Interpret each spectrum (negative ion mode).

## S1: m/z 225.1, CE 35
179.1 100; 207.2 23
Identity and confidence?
Best ion formula, uncertain: C7H13O8-. This ion alone may not settle the call. Elutes at 1624 s.

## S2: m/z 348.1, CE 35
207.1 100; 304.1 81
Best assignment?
[M-H]- of C16H19N3O4S; a weak lead is Ampicillin, CC1(C)SC2C(NC(=O)C(N)c3ccccc3)C(=O)N2C1C(=O)O or something close to it. A better scan would help confirm this. Elutes at 1625 s.
Structure candidates for C16H19N3O4S [M-H]-, most likely first: Ampicillin, CC1(C)SC2C(NC(=O)C(N)c3ccccc3)C(=O)N2C1C(=O)O, p=68%; Penicillin T, CC1(C)SC2C(NC(=O)Cc3ccc(N)cc3)C(=O)N2C1C(=O)O, p=3%; none of these, p=29%

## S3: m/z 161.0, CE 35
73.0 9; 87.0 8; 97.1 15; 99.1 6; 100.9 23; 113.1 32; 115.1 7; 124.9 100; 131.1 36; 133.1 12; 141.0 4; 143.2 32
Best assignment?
Composition C6H3Cl2O-; not identified further. Possibly formed in the source. Elutes at 1628 s.

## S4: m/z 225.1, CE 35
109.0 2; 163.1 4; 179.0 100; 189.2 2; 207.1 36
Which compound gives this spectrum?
Best ion formula, uncertain: C7H13O8-. A better scan would help confirm this. Elutes at 1631 s.

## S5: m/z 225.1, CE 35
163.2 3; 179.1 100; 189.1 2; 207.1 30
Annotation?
Best ion formula, uncertain: C7H13O8-. A better scan would help confirm this. Elutes at 1633 s.

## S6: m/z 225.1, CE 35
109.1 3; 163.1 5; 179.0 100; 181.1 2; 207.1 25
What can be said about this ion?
Best ion formula, uncertain: C7H13O8-. A better scan would help confirm this. Elutes at 1635 s.

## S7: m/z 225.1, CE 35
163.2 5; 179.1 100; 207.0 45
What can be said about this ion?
Best ion formula, uncertain: C7H13O8-. A better scan would help confirm this. Elutes at 1636 s.

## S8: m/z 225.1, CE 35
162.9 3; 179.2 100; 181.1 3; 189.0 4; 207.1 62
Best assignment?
Best ion formula, uncertain: C7H13O8-. A better scan would help confirm this. Elutes at 1638 s.

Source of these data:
Listed for the study as a whole: Jatropha curcas, blank sample
Acquired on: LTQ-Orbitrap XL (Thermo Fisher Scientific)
Run details: isolate: KDRI2022_SE15_JC0001; tissue: fruit; dev stage: stage 1 (female flower-buds); organism: Jatropha curcas
Title: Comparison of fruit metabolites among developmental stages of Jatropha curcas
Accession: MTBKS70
